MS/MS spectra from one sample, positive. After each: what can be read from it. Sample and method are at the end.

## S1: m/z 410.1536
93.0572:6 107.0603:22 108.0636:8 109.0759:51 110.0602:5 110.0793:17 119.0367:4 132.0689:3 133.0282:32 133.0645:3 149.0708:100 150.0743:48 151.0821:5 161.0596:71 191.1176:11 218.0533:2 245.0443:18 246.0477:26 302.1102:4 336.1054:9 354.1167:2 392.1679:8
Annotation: Fragments with one fitting formula: 110.0602 C6H8NO+, 109.0759 C6H9N2+, 107.0603 C6H7N2+. Eluted at 4.8 min.

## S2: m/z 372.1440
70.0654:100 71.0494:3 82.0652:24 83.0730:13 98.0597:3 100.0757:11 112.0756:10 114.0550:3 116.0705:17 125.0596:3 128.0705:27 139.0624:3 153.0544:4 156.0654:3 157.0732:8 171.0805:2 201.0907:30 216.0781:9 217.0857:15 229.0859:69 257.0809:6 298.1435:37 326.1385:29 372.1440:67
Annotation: Tentatively Cc1c(OCC(=O)N2CCCC2C(=O)O)ccc2c3c(c(=O)oc12)CCC3 (C20H21NO6, [M+H]+). Likely class: Carboxylic acids and derivatives. Eluted at 4.8 min.
Peak formulas, by exact mass: 70.0654 C4H8N+ | 82.0652 C5H8N+ | 100.0757 C5H10NO+ | 112.0756 C6H10NO+ | 116.0705 C5H10NO2+ | 128.0705 C6H10NO2+ | 153.0544 C8H9O3+ | 201.0907 C13H13O2+ | 217.0857 C13H13O3+ | 229.0859 C14H13O3+ | 257.0809 C15H13O4+ | 298.1435 C18H20NO3+ | 326.1385 C19H20NO4+ | 372.1440 C20H22NO6+ (precursor)
Possible structures for C20H21NO6 [M+H]+ (probability): 0.55 Cc1c(OCC(=O)N2CCCC2C(=O)O)ccc2c3c(c(=O)oc12)CCC3 | 0.13 O=C(O)C1CCCN1C(=O)COc1ccc2c3c(c(=O)oc2c1)CCCC3 | 0.32 other

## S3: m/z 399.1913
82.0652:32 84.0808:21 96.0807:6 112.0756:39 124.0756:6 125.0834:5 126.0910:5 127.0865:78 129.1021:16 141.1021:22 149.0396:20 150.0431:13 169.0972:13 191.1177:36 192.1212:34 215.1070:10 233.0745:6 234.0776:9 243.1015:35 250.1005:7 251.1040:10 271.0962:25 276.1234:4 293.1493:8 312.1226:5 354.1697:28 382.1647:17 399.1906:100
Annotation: [M+H]+ of C22H26N2O5; probably Cc1c(OCC(=O)N2CCC(C(N)=O)CC2)ccc2c3c(c(=O)oc12)CCCC3 or a near isomer. Likely class: Coumarins and derivatives. Eluted at 4.9 min.
Peak formulas, by exact mass: 82.0652 C5H8N+ | 84.0808 C5H10N+ | 96.0807 C6H10N+ | 112.0756 C6H10NO+ | 124.0756 C7H10NO+ | 126.0910 C7H12NO+ | 127.0865 C6H11N2O+ | 129.1021 C6H13N2O+ | 141.1021 C7H13N2O+ | 150.0431 C7H6N2O2+• | 169.0972 C8H13N2O2+ | 191.1177 C11H15N2O+ | 215.1070 C14H15O2+ | 243.1015 C15H15O3+ | 271.0962 C16H15O4+ | 276.1234 C15H18NO4+ | 293.1493 C15H21N2O4+ | 312.1226 C18H18NO4+ | 354.1697 C21H24NO4+ | 382.1647 C22H24NO5+ | 399.1906 C22H27N2O5+ (precursor)
Possible structures for C22H26N2O5 [M+H]+ (probability): 0.50 Cc1c(OCC(=O)N2CCC(C(N)=O)CC2)ccc2c3c(c(=O)oc12)CCCC3 | 0.12 Cc1cc(OCC(=O)N2CCC(C(N)=O)CC2)c2c3c(c(=O)oc2c1)CCCC3 | 0.38 other

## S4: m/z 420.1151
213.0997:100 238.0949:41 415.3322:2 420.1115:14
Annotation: [M+Na]+ of C21H20FN3O2S, probably O=C(C=Cc1ccc(F)cc1)NC(=S)N1CC2CC(C1)c1cccc(=O)n1C2. Eluted at 4.9 min.
Peak formulas, by exact mass: 213.0997 C11H14N2NaO+ | 238.0949 C12H13N3NaO+ | 420.1115 C21H20FN3NaO2S+ (precursor)
Possible structures for C21H20FN3O2S [M+Na]+ (probability): 0.75 O=C(C=Cc1ccc(F)cc1)NC(=S)N1CC2CC(C1)c1cccc(=O)n1C2 | 0.25 other

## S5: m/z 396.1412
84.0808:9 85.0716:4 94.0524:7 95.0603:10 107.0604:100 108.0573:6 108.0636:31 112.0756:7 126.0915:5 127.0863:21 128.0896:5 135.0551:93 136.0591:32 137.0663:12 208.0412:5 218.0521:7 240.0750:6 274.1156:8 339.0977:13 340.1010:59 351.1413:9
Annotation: Tentative composition C20H23NNaO6+. This ion alone may not settle the call. Much of the strong signal is not assigned to this ion. Eluted at 4.9 min.

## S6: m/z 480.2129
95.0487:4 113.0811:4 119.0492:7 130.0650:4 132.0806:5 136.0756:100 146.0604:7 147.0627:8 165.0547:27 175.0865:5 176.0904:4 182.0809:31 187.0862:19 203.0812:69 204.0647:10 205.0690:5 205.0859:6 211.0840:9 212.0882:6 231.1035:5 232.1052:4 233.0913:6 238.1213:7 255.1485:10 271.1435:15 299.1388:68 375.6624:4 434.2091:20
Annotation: [M+H]+ of C26H29N3O6, probably O=C(CCCCCN1C(=O)C2Cc3ccccc3CN2C1=O)NC(Cc1ccc(O)cc1)C(=O)O. Eluted at 4.9 min.
Peak formulas, by exact mass: 119.0492 C8H7O+ | 132.0806 C9H10N+ | 136.0756 C8H10NO+ tyrosine immonium | 146.0604 C9H8NO+ | 165.0547 C9H9O3+ (piece *C(Cc1ccc(O)cc1)C(=O)O) | 175.0865 C10H11N2O+ | 182.0809 C9H12NO3+ (piece *NC(Cc1ccc(O)cc1)C(=O)O) | 187.0862 C11H11N2O+ | 203.0812 C11H11N2O2+ (piece *N1C(=O)C2Cc3ccccc3CN2C1=O) | 204.0647 C11H10NO3+ | 212.0882 C5H14N3O6+ | 233.0913 C12H13N2O3+ | 255.1485 C16H19N2O+ | 271.1435 C16H19N2O2+ (piece *CCCCCN1C(=O)C2Cc3ccccc3CN2C1=O) | 299.1388 C17H19N2O3+ (piece *C(=O)CCCCCN1C(=O)C2Cc3ccccc3CN2C1=O)
Possible structures for C26H29N3O6 [M+H]+ (probability): 0.82 O=C(CCCCCN1C(=O)C2Cc3ccccc3CN2C1=O)NC(Cc1ccc(O)cc1)C(=O)O | 0.18 other

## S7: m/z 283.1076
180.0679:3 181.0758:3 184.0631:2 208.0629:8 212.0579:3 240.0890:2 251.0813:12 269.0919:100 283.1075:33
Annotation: Tentatively Saphenic acid methyl ester, COC(=O)c1cccc2nc3c(C(C)O)cccc3nc12 or a related isomer (C16H14N2O3, [M+H]+). Eluted at 5.0 min.
Peak formulas, by exact mass: 251.0813 C15H11N2O2+ | 269.0919 C15H13N2O3+ | 283.1075 C16H15N2O3+ (precursor)
Possible structures for C16H14N2O3 [M+H]+ (probability): 0.50 Saphenic acid methyl ester, COC(=O)c1cccc2nc3c(C(C)O)cccc3nc12 | 0.50 other

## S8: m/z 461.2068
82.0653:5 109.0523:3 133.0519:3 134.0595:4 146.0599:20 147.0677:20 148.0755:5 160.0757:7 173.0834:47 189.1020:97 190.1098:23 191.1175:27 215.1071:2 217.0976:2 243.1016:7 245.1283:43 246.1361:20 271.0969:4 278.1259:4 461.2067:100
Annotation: Tentatively Cc1c(OC(C)C(=O)N2CC3CC(C2)c2cccc(=O)n2C3)ccc2c3c(c(=O)oc12)CCC3 or a related isomer (C27H28N2O5, [M+H]+). Likely class: Lupin alkaloids. Eluted at 5.0 min.
Peak formulas, by exact mass: 82.0653 C5H8N+ | 134.0595 C8H8NO+ | 146.0599 C9H8NO+ | 147.0677 C9H9NO+• | 148.0755 C9H10NO+ | 160.0757 C10H10NO+ | 173.0834 C11H11NO+• | 189.1020 C11H13N2O+ | 190.1098 C11H14N2O+• | 191.1175 C11H15N2O+ | 243.1016 C15H15O3+ | 245.1283 C14H17N2O2+ | 246.1361 C14H18N2O2+• | 461.2067 C27H29N2O5+ (precursor)
Possible structures for C27H28N2O5 [M+H]+ (probability): 0.31 Cc1c(OC(C)C(=O)N2CC3CC(C2)c2cccc(=O)n2C3)ccc2c3c(c(=O)oc12)CCC3 | 0.07 CC(Oc1ccc2c3c(c(=O)oc2c1)CCCC3)C(=O)N1CC2CC(C1)c1cccc(=O)n1C2 (in silico) | 0.62 other

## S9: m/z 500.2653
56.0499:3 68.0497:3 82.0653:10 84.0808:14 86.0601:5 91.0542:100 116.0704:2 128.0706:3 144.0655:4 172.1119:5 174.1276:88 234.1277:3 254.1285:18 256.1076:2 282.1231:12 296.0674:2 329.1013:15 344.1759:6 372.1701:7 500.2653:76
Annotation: Tentatively CC(C(=O)NC1CCN(Cc2ccccc2)CC1)N1C(=O)N2CCc3c([nH]c4ccccc34)C2(C)C1=O or a related isomer (C29H33N5O3, [M+H]+). Likely class: Carboxylic acids and derivatives. Eluted at 5.0 min.
Peak formulas, by exact mass: 82.0653 C5H8N+ | 84.0808 C5H10N+ | 86.0601 C4H8NO+ | 91.0542 C7H7+ | 144.0655 C6H10NO3+ | 172.1119 C12H14N+ | 174.1276 C12H16N+ | 254.1285 C15H16N3O+ | 282.1231 C16H16N3O2+ | 344.1759 C22H22N3O+ | 372.1701 C23H22N3O2+ | 500.2653 C29H34N5O3+ (precursor)
Possible structures for C29H33N5O3 [M+H]+ (probability): 0.64 CC(C(=O)NC1CCN(Cc2ccccc2)CC1)N1C(=O)N2CCc3c([nH]c4ccccc34)C2(C)C1=O | 0.36 other

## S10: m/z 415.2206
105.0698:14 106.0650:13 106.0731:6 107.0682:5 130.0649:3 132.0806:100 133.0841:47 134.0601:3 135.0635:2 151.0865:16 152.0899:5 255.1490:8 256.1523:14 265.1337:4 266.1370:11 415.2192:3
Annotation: [M+H]+ of C26H27N3O2; probably CC(NC(=O)C(NC(=O)C1Cc2ccccc2CN1)c1ccccc1)c1ccccc1 or a near isomer. Likely class: Carboxylic acids and derivatives. What was isolated is the M+1 isotope of that ion. Eluted at 5.1 min.

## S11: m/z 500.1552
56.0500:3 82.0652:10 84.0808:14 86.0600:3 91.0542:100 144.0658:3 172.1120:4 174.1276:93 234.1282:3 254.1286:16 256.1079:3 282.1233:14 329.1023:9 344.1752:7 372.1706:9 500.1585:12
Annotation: Fragments with one fitting formula: 174.1276 C12H16N+, 91.0542 C7H7+, 84.0808 C5H10N+, 82.0652 C5H8N+. Often a marker: 91.0542 (benzyl or tropylium); isomers are possible. Eluted at 5.1 min.

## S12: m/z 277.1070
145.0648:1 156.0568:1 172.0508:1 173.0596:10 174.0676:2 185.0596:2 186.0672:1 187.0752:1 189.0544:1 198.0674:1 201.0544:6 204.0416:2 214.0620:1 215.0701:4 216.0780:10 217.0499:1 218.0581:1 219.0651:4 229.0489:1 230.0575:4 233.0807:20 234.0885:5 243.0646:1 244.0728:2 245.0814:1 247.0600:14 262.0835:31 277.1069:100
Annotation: Tentatively COc1cc2cccc(OC)c(=O)c2c(OC)c1OC (C15H16O5, [M+H]+). Eluted at 5.1 min.
Peak formulas, by exact mass: 173.0596 C11H9O2+ | 185.0596 C12H9O2+ | 201.0544 C12H9O3+ | 215.0701 C13H11O3+ | 216.0780 C13H12O3+• | 219.0651 C12H11O4+ | 230.0575 C13H10O4+• | 233.0807 C13H13O4+ | 234.0885 C13H14O4+• | 247.0600 C13H11O5+ | 262.0835 C14H14O5+• | 277.1069 C15H17O5+ (precursor)
Possible structures for C15H16O5 [M+H]+ (probability): 0.56 COc1cc2cccc(OC)c(=O)c2c(OC)c1OC | 0.06 2-ethyl-6,7,8-trimethoxynaphthalene-1,4-dione, CCC1=CC(=O)c2cc(OC)c(OC)c(OC)c2C1=O | 0.38 other

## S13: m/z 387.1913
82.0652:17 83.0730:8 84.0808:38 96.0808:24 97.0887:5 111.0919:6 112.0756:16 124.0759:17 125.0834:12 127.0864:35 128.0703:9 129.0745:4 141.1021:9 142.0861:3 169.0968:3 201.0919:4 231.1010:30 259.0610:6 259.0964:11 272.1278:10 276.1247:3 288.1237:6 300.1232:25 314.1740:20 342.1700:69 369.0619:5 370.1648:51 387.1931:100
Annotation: [M+H]+ of C21H26N2O5; probably CCCc1cc(=O)oc2c(C)c(OCC(=O)N3CCC(C(N)=O)CC3)ccc12 or a near isomer. Likely class: Coumarins and derivatives. Eluted at 5.2 min.
Peak formulas, by exact mass: 82.0652 C5H8N+ | 84.0808 C5H10N+ | 96.0808 C6H10N+ | 111.0919 C6H11N2+ | 112.0756 C6H10NO+ | 124.0759 C7H10NO+ | 127.0864 C6H11N2O+ | 128.0703 C6H10NO2+ | 141.1021 C7H13N2O+ | 142.0861 C7H12NO2+ | 169.0968 C8H13N2O2+ | 231.1010 C14H15O3+ | 259.0964 C15H15O4+ | 272.1278 C16H18NO3+ | 288.1237 C16H18NO4+ | 300.1232 C17H18NO4+ | 314.1740 C19H24NO3+ | 342.1700 C20H24NO4+ | 370.1648 C21H24NO5+ | 387.1931 C21H27N2O5+ (precursor)

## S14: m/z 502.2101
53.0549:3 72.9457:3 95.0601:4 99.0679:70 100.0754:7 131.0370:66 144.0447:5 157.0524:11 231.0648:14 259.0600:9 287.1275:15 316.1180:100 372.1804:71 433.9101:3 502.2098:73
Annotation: Fragments with one fitting formula: 100.0754 C5H10NO+. Candidate ion formulas, none certain: C26H33ClN3O5+ (score 0.11, explains 91%). Eluted at 5.2 min.

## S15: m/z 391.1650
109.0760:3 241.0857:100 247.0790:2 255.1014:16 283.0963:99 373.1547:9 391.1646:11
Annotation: [M+H]+ of C23H22N2O4; probably Cc1coc2c(C)c3oc(=O)c(CCC(=O)NCc4ccccn4)c(C)c3cc12 or a near isomer. Likely class: Coumarins and derivatives. Eluted at 5.3 min.
Peak formulas, by exact mass: 241.0857 C15H13O3+ | 255.1014 C16H15O3+ | 283.0963 C17H15O4+ | 373.1547 C23H21N2O3+ | 391.1646 C23H23N2O4+ (precursor)
Possible structures for C23H22N2O4 [M+H]+ (probability): 0.25 Cc1oc2cc3oc(=O)c(CCC(=O)NCc4ccccn4)c(C)c3cc2c1C | 0.11 Cc1coc2c(C)c3oc(=O)c(CCC(=O)NCc4ccccn4)c(C)c3cc12 | 0.64 other

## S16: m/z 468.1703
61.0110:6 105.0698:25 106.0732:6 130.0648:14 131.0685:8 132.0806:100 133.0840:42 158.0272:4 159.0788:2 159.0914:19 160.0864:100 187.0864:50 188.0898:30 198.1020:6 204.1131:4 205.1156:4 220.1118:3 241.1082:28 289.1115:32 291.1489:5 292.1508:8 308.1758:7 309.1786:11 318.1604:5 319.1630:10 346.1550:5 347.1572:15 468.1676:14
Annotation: Fragments with one fitting formula: 160.0864 C9H10N3+, 159.0914 C10H11N2+, 132.0806 C9H10N+, 130.0648 C9H8N+, 105.0698 C8H9+. Often a marker: 159.0914 (tryptophan immonium); isomers are possible. Candidate ion formulas, none certain: C23H26N5O4S+ (score 0.25, explains 97%). Eluted at 5.3 min.

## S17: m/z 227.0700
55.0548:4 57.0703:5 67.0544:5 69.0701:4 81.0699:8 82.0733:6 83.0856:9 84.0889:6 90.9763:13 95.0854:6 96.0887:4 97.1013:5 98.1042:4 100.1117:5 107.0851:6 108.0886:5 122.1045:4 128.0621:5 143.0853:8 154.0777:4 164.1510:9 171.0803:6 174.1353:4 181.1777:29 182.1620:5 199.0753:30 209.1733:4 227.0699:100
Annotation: Tentative composition C14H11O3+. Eluted at 5.3 min.

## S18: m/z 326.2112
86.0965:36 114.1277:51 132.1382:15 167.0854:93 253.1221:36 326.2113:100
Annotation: [M+H]+ of C21H27NO2, probably 3-(diethylamino)propyl 2,2-diphenylacetate, CCN(CC)CCCOC(=O)C(c1ccccc1)c1ccccc1. Eluted at 5.3 min.
Peak formulas, by exact mass: 86.0965 C5H12N+ (piece *CN(CC)CC) | 114.1277 C7H16N+ (piece *CCCN(CC)CC) | 132.1382 C7H18NO+ (piece *OCCCN(CC)CC) | 167.0854 C13H11+ (piece *C(c1ccccc1)c1ccccc1) | 253.1221 C17H17O2+ (piece *CCCOC(=O)C(c1ccccc1)c1ccccc1) | 326.2113 C21H28NO2+ (precursor)
Possible structures for C21H27NO2 [M+H]+ (probability): 0.76 3-(diethylamino)propyl 2,2-diphenylacetate, CCN(CC)CCCOC(=O)C(c1ccccc1)c1ccccc1 | 0.24 other

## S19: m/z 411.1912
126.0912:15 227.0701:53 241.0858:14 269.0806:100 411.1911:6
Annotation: [M+H]+ of C23H26N2O5; probably Cc1coc2cc3oc(=O)c(CCC(=O)NCCCN4CCCC4=O)c(C)c3cc12 or a near isomer. Eluted at 5.3 min.
Peak formulas, by exact mass: 126.0912 C7H12NO+ | 227.0701 C14H11O3+ | 241.0858 C15H13O3+ | 269.0806 C16H13O4+ | 411.1911 C23H27N2O5+ (precursor)
Possible structures for C23H26N2O5 [M+H]+ (probability): 0.22 Cc1coc2cc3oc(=O)c(CCC(=O)NCCCN4CCCC4=O)c(C)c3cc12 | 0.10 Cc1coc2c(C)c3oc(=O)c(CC(=O)NCCCN4CCCC4=O)c(C)c3cc12 | 0.07 Cc1coc2c1c(C)cc1oc(=O)c(CC(=O)NCCCN3CCCC3=O)c(C)c12 | 0.61 other

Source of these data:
Instrument: Q Exactive
Preparation in this study: Natural product library mixture, with and without UV exposure, analysed by LC-MS on a Q Exactive.
Treatment: no UV (control)
Material: natural products mixture
Project: NIH Natural products mixture exposed to UV light
